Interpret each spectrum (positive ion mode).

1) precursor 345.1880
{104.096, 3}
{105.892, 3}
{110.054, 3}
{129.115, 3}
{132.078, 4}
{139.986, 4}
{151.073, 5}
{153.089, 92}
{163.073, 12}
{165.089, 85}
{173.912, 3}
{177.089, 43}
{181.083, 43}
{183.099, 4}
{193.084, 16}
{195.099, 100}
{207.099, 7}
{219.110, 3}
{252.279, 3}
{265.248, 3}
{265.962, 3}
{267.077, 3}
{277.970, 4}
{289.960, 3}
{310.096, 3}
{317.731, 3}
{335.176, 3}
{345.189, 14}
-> Unassigned. RT = 4.4 min

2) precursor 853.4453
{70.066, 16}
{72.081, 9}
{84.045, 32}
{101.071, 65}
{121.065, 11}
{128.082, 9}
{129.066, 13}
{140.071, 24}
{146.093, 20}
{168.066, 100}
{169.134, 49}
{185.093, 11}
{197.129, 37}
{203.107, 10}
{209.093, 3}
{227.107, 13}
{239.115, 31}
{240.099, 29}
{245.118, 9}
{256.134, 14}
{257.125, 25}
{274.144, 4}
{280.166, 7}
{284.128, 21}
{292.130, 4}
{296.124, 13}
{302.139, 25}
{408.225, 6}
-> Ion formula probably C42H61N8O11+. Estimated probability 0.59. RT = 6.0 min.
Peak assignments: 408.225 C19H30N5O5+ | 284.128 C17H18NO3+ | 280.166 C14H22N3O3+ | 256.134 C16H18NO2+ | 245.118 C15H17O3+ | 239.115 C10H15N4O3+ | 227.107 C15H15O2+ | 203.107 C13H15O2+ | 197.129 C10H17N2O2+ | 185.093 C8H13N2O3+ | 169.134 C9H17N2O+ | 168.066 C8H10NO3+ | 146.093 C5H12N3O2+ | 140.071 C7H10NO2+ | 129.066 C5H9N2O2+ | 128.082 C5H10N3O+ | 121.065 C8H9O+ | 101.071 C4H9N2O+ | 84.045 C4H6NO+ | 72.081 C4H10N+ | 70.066 C4H8N+

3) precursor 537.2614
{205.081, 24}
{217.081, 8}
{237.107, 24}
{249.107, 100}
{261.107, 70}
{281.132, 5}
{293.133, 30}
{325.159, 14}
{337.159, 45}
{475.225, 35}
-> Formula candidates: C27H41N2O7S+ (score 0.08, explains 87%). RT = 3.9 min

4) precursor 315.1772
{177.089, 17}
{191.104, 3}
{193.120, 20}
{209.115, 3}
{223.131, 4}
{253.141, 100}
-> Unassigned. RT = 4.4 min

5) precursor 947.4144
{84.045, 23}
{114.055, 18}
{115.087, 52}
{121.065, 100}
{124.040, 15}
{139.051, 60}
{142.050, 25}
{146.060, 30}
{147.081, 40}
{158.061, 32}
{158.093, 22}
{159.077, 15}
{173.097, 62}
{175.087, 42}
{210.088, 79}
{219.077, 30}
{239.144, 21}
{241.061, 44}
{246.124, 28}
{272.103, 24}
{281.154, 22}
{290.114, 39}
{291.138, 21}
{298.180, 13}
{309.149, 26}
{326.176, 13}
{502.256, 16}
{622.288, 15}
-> Fragments with one fitting formula: 142.050 C6H8NO3+, 124.040 C6H6NO2+, 121.065 C8H9O+, 115.087 C5H11N2O+, 114.055 C5H8NO2+, 84.045 C4H6NO+. Commonly read as 84.045 (glutamate or glutamine fragment), though other structures fit. RT = 6.1 min

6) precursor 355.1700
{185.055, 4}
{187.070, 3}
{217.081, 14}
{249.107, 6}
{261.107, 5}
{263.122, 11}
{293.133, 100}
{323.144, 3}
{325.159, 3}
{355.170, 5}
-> Ion formula probably C12H24N6NaO5+. Estimated probability 0.67. RT = 4.0 min.
Candidates for C12H24N6O5 [M+Na]+, with the chance of each: COCN(COC)c1nc(NCO)nc(N(COC)COC)n1, p=20% | COCNc1nc(N(CO)COC)nc(N(COC)COC)n1, p=15% | something else, p=65%
Peak assignments: 355.170 C12H24N6NaO5+ precursor | 293.133 C10H18N6NaO3+ (C2H6O2 lost) | 263.122 C9H16N6NaO2+ (C3H8O3 lost) | 249.107 C8H14N6NaO2+

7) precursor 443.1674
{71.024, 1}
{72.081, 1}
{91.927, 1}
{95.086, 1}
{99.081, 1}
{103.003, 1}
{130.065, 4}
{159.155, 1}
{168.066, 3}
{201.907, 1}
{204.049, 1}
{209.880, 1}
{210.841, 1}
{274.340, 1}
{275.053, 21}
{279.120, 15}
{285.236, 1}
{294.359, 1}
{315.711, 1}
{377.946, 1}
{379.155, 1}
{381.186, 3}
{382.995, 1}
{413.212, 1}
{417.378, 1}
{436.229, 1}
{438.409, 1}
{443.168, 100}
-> Ion formula probably C22H28NaO8+. Estimated probability 0.65. RT = 5.8 min.
Peak assignments: 443.168 C22H28NaO8+ precursor | 279.120 C13H20NaO5+ | 275.053 C12H12NaO6+

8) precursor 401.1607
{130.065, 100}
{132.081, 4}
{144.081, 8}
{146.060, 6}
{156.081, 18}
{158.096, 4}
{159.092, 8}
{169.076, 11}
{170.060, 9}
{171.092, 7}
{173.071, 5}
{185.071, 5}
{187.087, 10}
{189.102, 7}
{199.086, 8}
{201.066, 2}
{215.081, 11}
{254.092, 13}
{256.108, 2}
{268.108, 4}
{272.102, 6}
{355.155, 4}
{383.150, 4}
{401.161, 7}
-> Likely formula C23H20N4O3 ([M+H]+, ion C23H21N4O3+). Estimated probability 0.83. RT = 4.7 min.
Peak assignments: 401.161 C23H21N4O3+ precursor | 383.150 C23H19N4O2+ (H2O lost) | 355.155 C22H19N4O+ (CH2O2 lost) | 272.102 C14H14N3O3+ | 254.092 C14H12N3O2+ | 215.081 C12H11N2O2+ | 199.086 C12H11N2O+ | 189.102 C11H13N2O+ | 187.087 C11H11N2O+ | 185.071 C11H9N2O+ | 173.071 C10H9N2O+ | 171.092 C11H11N2+ | 170.060 C11H8NO+ | 169.076 C11H9N2+ | 159.092 C10H11N2+ | 156.081 C11H10N+ | 146.060 C9H8NO+ | 144.081 C10H10N+ | 132.081 C9H10N+ | 130.065 C9H8N+

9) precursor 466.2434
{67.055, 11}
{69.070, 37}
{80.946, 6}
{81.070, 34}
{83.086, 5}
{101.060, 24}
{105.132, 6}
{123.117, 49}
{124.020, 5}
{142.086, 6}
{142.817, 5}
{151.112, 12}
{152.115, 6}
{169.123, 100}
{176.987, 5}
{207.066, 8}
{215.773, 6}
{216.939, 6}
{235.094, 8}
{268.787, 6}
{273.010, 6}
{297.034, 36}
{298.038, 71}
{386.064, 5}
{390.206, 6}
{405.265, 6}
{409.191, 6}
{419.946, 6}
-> Fragments with one fitting formula: 169.123 C10H17O2+, 151.112 C10H15O+, 123.117 C9H15+, 101.060 C5H9O2+, 83.086 C6H11+, 81.070 C6H9+, 69.070 C5H9+, 67.055 C5H7+. RT = 5.1 min

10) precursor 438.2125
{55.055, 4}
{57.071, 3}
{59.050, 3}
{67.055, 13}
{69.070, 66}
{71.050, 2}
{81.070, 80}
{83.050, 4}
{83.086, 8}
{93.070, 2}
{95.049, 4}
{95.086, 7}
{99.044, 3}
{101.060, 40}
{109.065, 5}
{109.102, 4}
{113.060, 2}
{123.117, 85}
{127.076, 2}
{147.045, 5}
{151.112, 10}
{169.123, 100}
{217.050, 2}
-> Likely formula C22H28O8 ([M+NH4]+, ion C22H32NO8+). Estimated probability 0.87. RT = 6.0 min.
Peak assignments: 169.123 C10H17O2+ | 151.112 C10H15O+ | 147.045 C9H7O2+ | 123.117 C9H15+ | 109.065 C7H9O+ | 101.060 C5H9O2+ | 95.086 C7H11+ | 83.086 C6H11+ | 81.070 C6H9+ | 69.070 C5H9+ | 67.055 C5H7+

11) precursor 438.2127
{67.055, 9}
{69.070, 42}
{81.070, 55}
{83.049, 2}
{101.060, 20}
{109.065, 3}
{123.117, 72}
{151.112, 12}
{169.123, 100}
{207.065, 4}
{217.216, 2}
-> Likely formula C22H28O8 ([M+NH4]+, ion C22H32NO8+). Estimated probability 0.87. RT = 5.1 min.
Peak assignments: 169.123 C10H17O2+ | 151.112 C10H15O+ | 123.117 C9H15+ | 101.060 C5H9O2+ | 81.070 C6H9+ | 69.070 C5H9+ | 67.055 C5H7+

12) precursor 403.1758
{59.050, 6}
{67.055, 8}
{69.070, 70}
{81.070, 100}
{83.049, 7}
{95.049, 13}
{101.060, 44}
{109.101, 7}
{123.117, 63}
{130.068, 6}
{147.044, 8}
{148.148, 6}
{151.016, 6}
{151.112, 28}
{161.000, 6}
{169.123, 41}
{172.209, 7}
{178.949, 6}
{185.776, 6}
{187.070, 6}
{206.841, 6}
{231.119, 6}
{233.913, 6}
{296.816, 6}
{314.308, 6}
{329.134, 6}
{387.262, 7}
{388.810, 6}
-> Likely formula C22H26O7 ([M+H]+, ion C22H27O7+). Estimated probability 0.83. RT = 6.1 min.
Peak assignments: 169.123 C10H17O2+ | 151.112 C10H15O+ | 147.044 C9H7O2+ | 123.117 C9H15+ | 109.101 C8H13+ | 101.060 C5H9O2+ | 95.049 C6H7O+ | 83.049 C5H7O+ | 81.070 C6H9+ | 69.070 C5H9+ | 67.055 C5H7+ | 59.050 C3H7O+

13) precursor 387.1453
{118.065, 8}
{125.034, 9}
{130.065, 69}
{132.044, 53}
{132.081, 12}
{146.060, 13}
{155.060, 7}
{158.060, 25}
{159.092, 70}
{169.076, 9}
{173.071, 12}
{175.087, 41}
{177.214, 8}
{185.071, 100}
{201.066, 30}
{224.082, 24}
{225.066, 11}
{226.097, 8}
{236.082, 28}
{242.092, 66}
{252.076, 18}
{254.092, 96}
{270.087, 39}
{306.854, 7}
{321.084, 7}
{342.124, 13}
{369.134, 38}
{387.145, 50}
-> Ion formula probably C22H19N4O3+. Estimated probability 0.79. RT = 4.7 min.
Peak assignments: 387.145 C22H19N4O3+ precursor | 369.134 C22H17N4O2+ (H2O lost) | 342.124 C21H16N3O2+ (CH3NO lost) | 270.087 C14H12N3O3+ | 254.092 C14H12N3O2+ | 252.076 C14H10N3O2+ | 242.092 C13H12N3O2+ | 236.082 C14H10N3O+ | 226.097 C13H12N3O+ | 225.066 C13H9N2O2+ | 224.082 C13H10N3O+ | 201.066 C11H9N2O2+ | 185.071 C11H9N2O+ | 175.087 C10H11N2O+ | 173.071 C10H9N2O+ | 169.076 C11H9N2+ | 159.092 C10H11N2+ | 158.060 C10H8NO+ | 155.060 C10H7N2+ | 146.060 C9H8NO+ | 132.081 C9H10N+ | 132.044 C8H6NO+ | 130.065 C9H8N+ | 125.034 C5H5N2O2+ | 118.065 C8H8N+

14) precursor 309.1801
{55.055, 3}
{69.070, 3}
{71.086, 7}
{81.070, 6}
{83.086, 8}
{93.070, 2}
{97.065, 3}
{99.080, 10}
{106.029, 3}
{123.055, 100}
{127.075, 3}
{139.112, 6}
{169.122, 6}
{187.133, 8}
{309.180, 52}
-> Likely formula C16H25N2O4 ([M]+, ion C16H25N2O4+). Estimated probability 0.75. RT = 2.6 min.
Peak assignments: 309.180 C16H25N2O4+ precursor | 187.133 C10H19O3+ | 169.122 C10H17O2+ | 139.112 C9H15O+ | 123.055 C6H7N2O+ | 99.080 C6H11O+ | 83.086 C6H11+ | 81.070 C6H9+ | 71.086 C5H11+

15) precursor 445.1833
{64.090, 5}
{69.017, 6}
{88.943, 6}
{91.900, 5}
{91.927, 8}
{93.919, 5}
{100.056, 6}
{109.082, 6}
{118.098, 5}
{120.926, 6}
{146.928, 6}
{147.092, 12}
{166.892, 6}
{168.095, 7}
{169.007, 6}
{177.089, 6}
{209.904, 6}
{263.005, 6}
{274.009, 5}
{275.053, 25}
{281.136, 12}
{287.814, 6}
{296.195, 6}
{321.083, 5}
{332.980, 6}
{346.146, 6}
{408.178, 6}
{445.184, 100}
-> Fragments with one fitting formula: 147.092 C9H11N2+, 118.098 C4H12N3O+. RT = 5.5 min

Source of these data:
Source: Methylobacter tundripaludum
Mass spectrometer: Q-Exactive
Preparation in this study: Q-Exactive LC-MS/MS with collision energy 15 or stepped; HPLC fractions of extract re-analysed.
Study design: Non-targeted MS/MS screening of natural products from the methanotroph Methylobacter tundripaludum. Wild type, a knockout mutant and 15N-labelled cultures were analysed, along with chromatographic fractions for structure elucidation.
Sample metadata: genotype: wild type
Title: Methylobacter Natural Product Discovery
Keywords: Natural Products, Mass spectrometry, MS/MS, Discovery
Repository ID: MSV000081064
